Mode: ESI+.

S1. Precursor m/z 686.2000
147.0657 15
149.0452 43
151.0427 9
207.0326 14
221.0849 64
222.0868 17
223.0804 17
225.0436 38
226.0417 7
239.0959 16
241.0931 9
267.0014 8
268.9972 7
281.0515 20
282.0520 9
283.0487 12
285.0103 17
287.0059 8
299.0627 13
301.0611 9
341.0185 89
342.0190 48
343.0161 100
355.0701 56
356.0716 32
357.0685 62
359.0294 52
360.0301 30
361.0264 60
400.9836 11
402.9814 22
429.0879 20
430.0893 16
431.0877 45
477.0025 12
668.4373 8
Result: Small ions: 149.0452 C5H9O5+, 147.0657 C6H11O4+. Elutes at 21.7 min.

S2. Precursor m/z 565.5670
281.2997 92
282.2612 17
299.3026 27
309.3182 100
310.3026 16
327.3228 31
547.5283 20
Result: The ion is C36H73N2O2+. A better scan would help confirm this. Much of the strong signal is not assigned to this ion. Elutes at 22.8 min.

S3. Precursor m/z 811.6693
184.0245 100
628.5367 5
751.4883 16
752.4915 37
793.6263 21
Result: Best ion formula, uncertain: C47H92N2O6P+. A better scan would help confirm this. Elutes at 22.0 min.

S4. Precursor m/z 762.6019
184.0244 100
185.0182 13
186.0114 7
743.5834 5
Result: A weak lead: PC 34:0, C42H84NO8P, [M+H]+. A better scan would help confirm this. Elutes at 21.9 min.
Annotated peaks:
  184.0244 = C7H6NO5+

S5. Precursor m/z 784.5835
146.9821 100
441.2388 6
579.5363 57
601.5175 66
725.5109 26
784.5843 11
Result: Best ion formula, uncertain: C42H84NNaO8P+. Class: Glycerophospholipids. Elutes at 21.8 min.
Annotated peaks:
  146.9821 = C2H5NaO4P+
  441.2388 = C21H39NaO6P+
  579.5363 = C37H71O4+
  601.5175 = C37H70NaO4+ loss of C5H14NO4P
  725.5109 = C39H75NaO8P+ loss of C3H9N
  784.5843 = C42H84NNaO8P+ precursor

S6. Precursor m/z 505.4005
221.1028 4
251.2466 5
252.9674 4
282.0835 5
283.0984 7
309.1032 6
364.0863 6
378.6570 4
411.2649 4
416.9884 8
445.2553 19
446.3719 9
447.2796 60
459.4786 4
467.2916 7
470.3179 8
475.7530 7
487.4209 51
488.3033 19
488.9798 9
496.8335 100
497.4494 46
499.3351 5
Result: Best ion formula, uncertain: C30H53N2O4+. A better scan would help confirm this. Elutes at 21.9 min.

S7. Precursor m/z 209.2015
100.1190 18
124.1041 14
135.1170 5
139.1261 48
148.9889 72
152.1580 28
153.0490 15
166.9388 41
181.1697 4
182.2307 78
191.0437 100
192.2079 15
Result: The ion is C13H25N2+. A better scan would help confirm this. Much of the strong signal is not assigned to this ion. Elutes at 22.3 min.

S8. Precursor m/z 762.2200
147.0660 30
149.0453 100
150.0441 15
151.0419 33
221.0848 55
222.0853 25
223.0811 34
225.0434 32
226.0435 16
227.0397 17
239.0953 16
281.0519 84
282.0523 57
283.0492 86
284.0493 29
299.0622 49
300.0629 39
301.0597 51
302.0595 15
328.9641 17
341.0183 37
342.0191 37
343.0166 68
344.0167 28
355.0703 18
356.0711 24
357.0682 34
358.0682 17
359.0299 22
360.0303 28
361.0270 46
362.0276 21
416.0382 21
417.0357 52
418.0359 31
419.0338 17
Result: Small ions: 149.0453 C5H9O5+, 147.0660 C6H11O4+. Elutes at 22.7 min.

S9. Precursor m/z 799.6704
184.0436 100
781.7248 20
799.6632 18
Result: Likely the lipid SM 41:2;O2 (C46H91N2O6P, [M+H]+). A better scan would help confirm this. Elutes at 22.6 min.

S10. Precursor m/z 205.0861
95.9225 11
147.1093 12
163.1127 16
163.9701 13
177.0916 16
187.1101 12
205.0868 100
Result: Best ion formula, uncertain: C12H13O3+. A better scan would help confirm this. Elutes at 22.2 min.

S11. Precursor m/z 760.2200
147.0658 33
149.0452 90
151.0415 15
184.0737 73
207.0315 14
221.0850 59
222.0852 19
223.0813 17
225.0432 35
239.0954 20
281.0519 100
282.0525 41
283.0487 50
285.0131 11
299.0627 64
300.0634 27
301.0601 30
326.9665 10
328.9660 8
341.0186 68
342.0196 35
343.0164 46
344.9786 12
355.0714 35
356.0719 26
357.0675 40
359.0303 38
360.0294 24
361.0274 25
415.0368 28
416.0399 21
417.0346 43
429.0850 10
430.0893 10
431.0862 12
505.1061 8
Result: Small ions: 149.0452 C5H9O5+, 147.0658 C6H11O4+. Elutes at 22.8 min.

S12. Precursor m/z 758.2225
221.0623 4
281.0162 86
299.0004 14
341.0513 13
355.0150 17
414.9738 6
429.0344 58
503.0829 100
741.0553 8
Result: Likely siloxane background ion. A better scan would help confirm this. Elutes at 22.8 min.

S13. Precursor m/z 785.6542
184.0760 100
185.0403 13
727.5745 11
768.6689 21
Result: Likely formula C45H89N2O6P ([M+H]+, ion C45H90N2O6P+). Elutes at 21.9 min.
Annotated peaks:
  184.0760 = C12H10NO+
  727.5745 = C41H80N2O6P+ loss of C4H10

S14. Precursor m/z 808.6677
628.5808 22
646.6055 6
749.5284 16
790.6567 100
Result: Likely formula C48H89NO8 ([M+H]+, ion C48H90NO8+). A better scan would help confirm this. Elutes at 22.5 min.
Annotated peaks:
  628.5808 = C42H76O3+•
  790.6567 = C48H88NO7+ loss of H2O

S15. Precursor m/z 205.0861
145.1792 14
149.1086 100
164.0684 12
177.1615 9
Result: The ion is C12H13O3+. A better scan would help confirm this. Much of the strong signal is not assigned to this ion. Elutes at 22.9 min.

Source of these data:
Acquired on: LTQ Velos ETD
Run type: pooled QC
Method: lipidomics LC-MS/MS positive mode
Study: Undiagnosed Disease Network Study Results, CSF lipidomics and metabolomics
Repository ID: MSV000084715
